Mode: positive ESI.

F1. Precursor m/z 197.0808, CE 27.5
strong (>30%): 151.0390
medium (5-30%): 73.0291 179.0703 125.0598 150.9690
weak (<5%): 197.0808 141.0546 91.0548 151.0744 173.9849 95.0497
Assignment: Neutral losses: H2O to 179.0703, C2H6O to 151.0390. [M+H]+ of C10H12O4; best candidate, uncertain: beta-Hydroxypropiovanillone, COc1cc(C(=O)CCO)ccc1O. Estimated probability 0.62.
Chance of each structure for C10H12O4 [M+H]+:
  beta-Hydroxypropiovanillone, COc1cc(C(=O)CCO)ccc1O: 0.62
  something else: 0.38

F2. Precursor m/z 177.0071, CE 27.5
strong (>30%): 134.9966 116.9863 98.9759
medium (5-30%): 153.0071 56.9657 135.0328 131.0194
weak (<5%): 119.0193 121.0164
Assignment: Reads as calcium adduct ion (CaC4H9O5+). Estimated probability 0.76.

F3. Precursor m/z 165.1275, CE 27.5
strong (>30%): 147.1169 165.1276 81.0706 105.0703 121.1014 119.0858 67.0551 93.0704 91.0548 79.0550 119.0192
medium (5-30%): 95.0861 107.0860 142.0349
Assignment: Neutral losses: H2O to 147.1169, C2H6O to 119.0858. Likely formula C11H16O ([M+H]+, ion C11H17O+). Estimated probability 0.81.
Chance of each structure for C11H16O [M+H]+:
  bicyclo[5.3.1]undec-7-en-2-one, O=C1CCCCC2=CCCC1C2: 0.10
  something else: 0.90

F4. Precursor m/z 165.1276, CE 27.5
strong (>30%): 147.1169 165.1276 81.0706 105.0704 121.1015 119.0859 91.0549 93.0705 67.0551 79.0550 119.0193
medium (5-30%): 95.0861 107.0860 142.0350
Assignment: Neutral losses: H2O to 147.1169, C2H6O to 119.0859. Likely formula C11H16O ([M+H]+, ion C11H17O+). Estimated probability 0.81.
Chance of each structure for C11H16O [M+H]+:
  bicyclo[5.3.1]undec-7-en-2-one, O=C1CCCCC2=CCCC1C2: 0.10
  something else: 0.90

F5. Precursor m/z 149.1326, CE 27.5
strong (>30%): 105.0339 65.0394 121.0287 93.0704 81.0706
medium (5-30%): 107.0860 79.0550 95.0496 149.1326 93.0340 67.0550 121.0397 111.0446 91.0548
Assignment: Neutral losses: C3H6 to 107.0860, C4H8 to 93.0704, C5H8 to 81.0706. Ion formula C11H17+; adduct and structure open. Estimated probability 1.00.

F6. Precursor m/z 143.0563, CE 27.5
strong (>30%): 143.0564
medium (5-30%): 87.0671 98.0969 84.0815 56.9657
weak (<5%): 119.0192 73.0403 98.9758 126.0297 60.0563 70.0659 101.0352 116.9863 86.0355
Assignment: Likely formula C4H6N4O2 ([M+H]+, ion C4H7N4O2+).

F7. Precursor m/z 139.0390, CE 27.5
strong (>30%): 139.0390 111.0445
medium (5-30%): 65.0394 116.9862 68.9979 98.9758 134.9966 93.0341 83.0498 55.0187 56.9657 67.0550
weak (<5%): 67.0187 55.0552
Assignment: Neutral losses: CO to 111.0445, CH2O2 to 93.0341, C2H2O3 to 65.0394. Likely formula C7H6O3 ([M+H]+, ion C7H7O3+). Estimated probability 0.80.
Chance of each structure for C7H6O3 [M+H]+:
  3,6-dihydroxycyclohepta-2,4,6-trien-1-one, O=c1cc(O)ccc(O)c1: 0.28
  2-hydroxy-5-methylcyclohexa-2,5-diene-1,4-dione, CC1=CC(=O)C(O)=CC1=O: 0.09
  something else: 0.63

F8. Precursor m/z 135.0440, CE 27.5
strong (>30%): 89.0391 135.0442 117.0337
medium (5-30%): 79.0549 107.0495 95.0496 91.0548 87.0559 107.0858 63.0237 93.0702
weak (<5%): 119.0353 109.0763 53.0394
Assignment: Neutral losses: H2O to 117.0337, CO to 107.0495, CO2 to 91.0548, CH2O2 to 89.0391. Likely formula C8H6O2 ([M+H]+, ion C8H7O2+). Estimated probability 0.78.
Chance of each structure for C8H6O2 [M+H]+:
  Phthalide, O=C1OCc2ccccc21: 0.05
  cycloocta-2,5,7-triene-1,4-dione, O=c1ccccc(=O)cc1: 0.05
  4H-1-benzofuran-2-one, O=C1C=C2CC=CC=C2O1: 0.04
  Phthalaldehyde, O=Cc1ccccc1C=O: 0.03
  something else: 0.83

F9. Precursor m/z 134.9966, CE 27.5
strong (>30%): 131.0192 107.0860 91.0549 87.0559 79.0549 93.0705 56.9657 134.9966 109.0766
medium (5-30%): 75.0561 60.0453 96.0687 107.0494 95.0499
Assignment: Formula: undetermined. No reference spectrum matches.

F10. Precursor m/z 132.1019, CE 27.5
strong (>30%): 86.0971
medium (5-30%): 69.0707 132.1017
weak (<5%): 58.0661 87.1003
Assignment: Neutral losses: CH2O2 to 86.0971. Fragments: 86.0971 C5H12N+, 69.0707 C5H9+. Tentatively Leucine, CC(C)CC(N)C(=O)O or a related isomer (C6H13NO2, [M+H]+). Estimated probability 0.54.
Chance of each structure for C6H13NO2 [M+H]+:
  Leucine, CC(C)CC(N)C(=O)O: 0.54
  Isoleucine, CCC(C)C(N)C(=O)O: 0.09
  something else: 0.37

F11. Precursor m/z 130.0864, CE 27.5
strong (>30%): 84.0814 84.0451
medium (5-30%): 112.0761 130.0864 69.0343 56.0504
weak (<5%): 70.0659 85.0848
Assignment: Neutral losses: H2O to 112.0761, CH2O2 to 84.0814, C2H6O to 84.0451. Peaks explained: 84.0814 C5H10N+, 84.0451 C4H6NO+. [M+H]+ of C6H11NO2; best candidate, uncertain: Pipecolic acid, O=C(O)C1CCCCN1. Estimated probability 0.68.
Chance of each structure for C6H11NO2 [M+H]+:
  Pipecolic acid, O=C(O)C1CCCCN1: 0.68
  something else: 0.32

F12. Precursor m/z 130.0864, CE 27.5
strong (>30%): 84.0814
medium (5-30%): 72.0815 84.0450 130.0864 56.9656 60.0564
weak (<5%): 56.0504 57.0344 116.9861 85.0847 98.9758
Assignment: Neutral losses: CH2O2 to 84.0814, C2H6O to 84.0450. Peaks explained: 84.0814 C5H10N+, 84.0450 C4H6NO+, 72.0815 C4H10N+. [M+H]+ of C6H11NO2; best candidate, uncertain: Pipecolic acid, O=C(O)C1CCCCN1. Likely class: Carboxylic acids and derivatives. Estimated probability 0.61.
Chance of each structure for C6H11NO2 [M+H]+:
  Pipecolic acid, O=C(O)C1CCCCN1: 0.61
  something else: 0.39

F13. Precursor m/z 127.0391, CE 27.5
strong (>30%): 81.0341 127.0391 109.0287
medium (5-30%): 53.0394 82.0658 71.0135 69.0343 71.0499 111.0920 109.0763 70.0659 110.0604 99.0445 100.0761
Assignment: Neutral losses: H2O to 109.0287, CO to 99.0445, CH2O2 to 81.0341, C2H2O3 to 53.0394. Fragments with one fitting formula: 109.0287 C6H5O2+, 99.0445 C5H7O2+. Formula: undetermined. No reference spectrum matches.

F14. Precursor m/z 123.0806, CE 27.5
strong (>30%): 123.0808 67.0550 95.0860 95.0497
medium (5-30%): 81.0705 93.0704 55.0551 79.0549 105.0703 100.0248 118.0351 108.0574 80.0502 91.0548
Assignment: Neutral losses: CO to 95.0860, C2H4 to 95.0497, CH2O to 93.0704, C2H2O to 81.0705. Fragment formulas: 95.0860 C7H11+, 95.0497 C6H7O+, 93.0704 C7H9+, 81.0705 C6H9+, 67.0550 C5H7+, 55.0551 C4H7+. Likely formula C8H10O ([M+H]+, ion C8H11O+). Estimated probability 0.74.

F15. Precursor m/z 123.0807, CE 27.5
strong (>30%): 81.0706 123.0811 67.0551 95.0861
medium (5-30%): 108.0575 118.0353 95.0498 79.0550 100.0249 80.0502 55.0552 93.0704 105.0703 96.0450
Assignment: Neutral losses: CO to 95.0861, C2H4 to 95.0498, CH2O to 93.0704, C2H2O to 81.0706. Tentative composition C8H11O+. This spectrum alone may not be enough to confirm it. Estimated probability 0.61.

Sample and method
Source given for the study: Wisteria sinensis
Mass spectrometer: Q Exactive
Data set: Reference metabolome of Wisteria sinensis, several tissues, redundant spectra removed
